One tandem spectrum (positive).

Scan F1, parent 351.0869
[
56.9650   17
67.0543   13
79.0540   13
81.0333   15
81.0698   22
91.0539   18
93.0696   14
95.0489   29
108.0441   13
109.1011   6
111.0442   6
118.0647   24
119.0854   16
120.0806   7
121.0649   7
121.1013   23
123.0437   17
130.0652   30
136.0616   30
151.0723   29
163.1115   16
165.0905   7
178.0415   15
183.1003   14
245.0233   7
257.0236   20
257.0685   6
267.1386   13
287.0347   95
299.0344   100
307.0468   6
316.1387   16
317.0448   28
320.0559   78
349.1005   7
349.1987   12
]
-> Small ions: 130.0652 C9H8N+, 121.1013 C9H13+, 121.0649 C8H9O+, 120.0806 C8H10N+, 119.0854 C9H11+, 118.0647 C8H8N+, 111.0442 C6H7O2+, 109.1011 C8H13+, 93.0696 C7H9+, 91.0539 C7H7+, 81.0698 C6H9+, 79.0540 C6H7+, 67.0543 C5H7+. Elutes at 1.5 min.

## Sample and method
MS platform: Q Exactive
Study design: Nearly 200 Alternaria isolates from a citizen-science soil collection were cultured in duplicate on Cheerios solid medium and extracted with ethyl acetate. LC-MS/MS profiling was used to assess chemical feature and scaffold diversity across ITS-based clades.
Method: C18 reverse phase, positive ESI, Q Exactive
Run type: pooled QC
Project: Chemical and Genetic Fungal Diversity
Accession: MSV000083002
